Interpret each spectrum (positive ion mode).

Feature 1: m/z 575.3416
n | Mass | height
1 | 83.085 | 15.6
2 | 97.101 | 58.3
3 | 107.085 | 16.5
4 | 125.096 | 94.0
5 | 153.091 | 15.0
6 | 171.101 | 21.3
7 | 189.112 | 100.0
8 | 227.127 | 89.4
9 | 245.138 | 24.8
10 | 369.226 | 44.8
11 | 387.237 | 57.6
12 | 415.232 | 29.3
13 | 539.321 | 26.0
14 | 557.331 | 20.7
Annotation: Best ion formula, uncertain: C29H51O11+. Observed at 5.7 min.
Annotated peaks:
  83.085: C6H11+
  97.101: C7H13+
  107.085: C8H11+
  125.096: C8H13O+
  153.091: C9H13O2+
  171.101: C9H15O3+
  189.112: C9H17O4+
  227.127: C12H19O4+
  245.138: C12H21O5+
  369.226: C20H33O6+
  387.237: C20H35O7+ (C9H16O4 lost)
  415.232: C21H35O8+ (C8H16O3 lost)
  539.321: C29H47O9+ (2 H2O lost)
  557.331: C29H49O10+ (H2O lost)

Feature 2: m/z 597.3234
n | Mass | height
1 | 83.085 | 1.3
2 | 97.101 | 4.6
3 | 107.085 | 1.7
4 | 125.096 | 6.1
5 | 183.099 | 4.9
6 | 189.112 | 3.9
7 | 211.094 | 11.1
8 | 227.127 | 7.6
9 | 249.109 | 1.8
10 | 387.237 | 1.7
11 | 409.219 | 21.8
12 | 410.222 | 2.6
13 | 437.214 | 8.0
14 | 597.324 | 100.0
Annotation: Best ion formula, uncertain: C29H50NaO11+. Observed at 5.7 min.
Annotated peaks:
  83.085: C6H11+
  97.101: C7H13+
  107.085: C8H11+
  125.096: C8H13O+
  183.099: C8H16NaO3+
  189.112: C9H17O4+
  211.094: C9H16NaO4+
  227.127: C12H19O4+
  249.109: C12H18NaO4+
  387.237: C20H35O7+
  409.219: C20H34NaO7+ (C9H16O4 lost)
  437.214: C21H34NaO8+ (C8H16O3 lost)
  597.324: C29H50NaO11+ (precursor)

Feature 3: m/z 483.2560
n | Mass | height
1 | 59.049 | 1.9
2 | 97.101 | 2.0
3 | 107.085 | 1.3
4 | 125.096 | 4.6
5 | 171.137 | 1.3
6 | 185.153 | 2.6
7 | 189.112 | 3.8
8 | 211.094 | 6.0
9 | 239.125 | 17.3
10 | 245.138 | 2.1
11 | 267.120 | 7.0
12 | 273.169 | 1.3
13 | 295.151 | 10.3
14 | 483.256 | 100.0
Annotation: Best ion formula, uncertain: C23H40NaO9+. Observed at 5.7 min.
Annotated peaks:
  59.049: C3H7O+
  97.101: C7H13+
  107.085: C8H11+
  125.096: C8H13O+
  171.137: C10H19O2+
  185.153: C11H21O2+
  189.112: C9H17O4+
  211.094: C9H16NaO4+
  239.125: C11H20NaO4+
  245.138: C12H21O5+
  267.120: C12H20NaO5+
  273.169: C14H25O5+
  295.151: C14H24NaO5+ (C9H16O4 lost)
  483.256: C23H40NaO9+ (precursor)

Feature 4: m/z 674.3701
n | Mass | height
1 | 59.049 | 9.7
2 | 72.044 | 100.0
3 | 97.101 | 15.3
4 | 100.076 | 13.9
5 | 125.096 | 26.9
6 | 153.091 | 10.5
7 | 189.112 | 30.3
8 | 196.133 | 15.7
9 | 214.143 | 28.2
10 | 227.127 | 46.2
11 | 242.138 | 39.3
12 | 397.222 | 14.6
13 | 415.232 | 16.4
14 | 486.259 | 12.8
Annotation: Fragments with one fitting formula: 153.091 C9H13O2+, 125.096 C8H13O+, 100.076 C5H10NO+, 97.101 C7H13+, 72.044 C3H6NO+, 59.049 C3H7O+. No formula scored well. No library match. Observed at 5.7 min.

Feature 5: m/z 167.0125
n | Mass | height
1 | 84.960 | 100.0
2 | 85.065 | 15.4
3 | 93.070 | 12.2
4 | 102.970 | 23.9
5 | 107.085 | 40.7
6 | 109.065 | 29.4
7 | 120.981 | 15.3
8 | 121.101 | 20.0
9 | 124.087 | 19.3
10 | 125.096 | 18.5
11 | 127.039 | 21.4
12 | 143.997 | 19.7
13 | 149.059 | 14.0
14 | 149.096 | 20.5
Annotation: Probably not a sample metabolite as such: calcium adduct ion, CaC5H7N2O2+. Observed at 5.7 min.

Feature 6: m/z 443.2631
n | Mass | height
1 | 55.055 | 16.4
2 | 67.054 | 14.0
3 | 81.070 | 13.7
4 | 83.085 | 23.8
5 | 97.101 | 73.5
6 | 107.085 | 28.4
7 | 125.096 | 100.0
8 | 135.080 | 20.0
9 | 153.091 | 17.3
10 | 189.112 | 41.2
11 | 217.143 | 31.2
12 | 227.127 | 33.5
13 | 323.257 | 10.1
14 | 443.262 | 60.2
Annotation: Best ion formula, uncertain: C23H39O8+. Observed at 5.7 min.
Annotated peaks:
  55.055: C4H7+
  67.054: C5H7+
  81.070: C6H9+
  83.085: C6H11+
  97.101: C7H13+
  107.085: C8H11+
  125.096: C8H13O+
  135.080: C9H11O+
  153.091: C9H13O2+
  189.112: C9H17O4+
  217.143: C11H21O4+
  227.127: C12H19O4+
  323.257: C20H35O3+ (C3H4O5 lost)
  443.262: C23H39O8+ (precursor)

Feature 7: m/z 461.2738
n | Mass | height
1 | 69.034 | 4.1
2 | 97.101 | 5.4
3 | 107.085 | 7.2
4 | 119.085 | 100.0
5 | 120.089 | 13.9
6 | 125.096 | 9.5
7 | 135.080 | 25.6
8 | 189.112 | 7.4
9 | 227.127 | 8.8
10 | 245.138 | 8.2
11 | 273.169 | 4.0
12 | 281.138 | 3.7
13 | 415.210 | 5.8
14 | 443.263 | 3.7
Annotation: Ion C23H41O9+, likely [M+H]+ of C23H40O9; structure open. Observed at 5.7 min.
Annotated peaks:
  69.034: C4H5O+
  97.101: C7H13+
  107.085: C8H11+
  119.085: C9H11+
  125.096: C8H13O+
  135.080: C9H11O+
  189.112: C9H17O4+
  227.127: C12H19O4+
  245.138: C12H21O5+
  273.169: C14H25O5+ (C9H16O4 lost)

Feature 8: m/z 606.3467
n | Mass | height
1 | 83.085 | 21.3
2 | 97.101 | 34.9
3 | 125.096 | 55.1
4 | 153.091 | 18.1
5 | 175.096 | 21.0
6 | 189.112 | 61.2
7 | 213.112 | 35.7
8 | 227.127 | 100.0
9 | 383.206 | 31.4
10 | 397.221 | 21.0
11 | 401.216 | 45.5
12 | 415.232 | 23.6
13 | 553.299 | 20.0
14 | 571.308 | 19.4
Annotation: Best ion formula, uncertain: C29H52NO12+. Observed at 5.7 min.
Annotated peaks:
  83.085: C6H11+
  97.101: C7H13+
  125.096: C8H13O+
  153.091: C9H13O2+
  175.096: C8H15O4+
  189.112: C9H17O4+
  213.112: C11H17O4+
  227.127: C12H19O4+
  383.206: C20H31O7+
  397.221: C21H33O7+
  401.216: C20H33O8+
  415.232: C21H35O8+ (C8H17NO4 lost)
  553.299: C29H45O10+ (2 H2O + NH3 lost)

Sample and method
Source given for the study: built environment
Instrument: Q Exactive
Run details: extract: 50% ethanol; surface location: garbage_can; material: metal surface swab; setting: research building; method: C18 positive ESI Q Exactive Plus
Project: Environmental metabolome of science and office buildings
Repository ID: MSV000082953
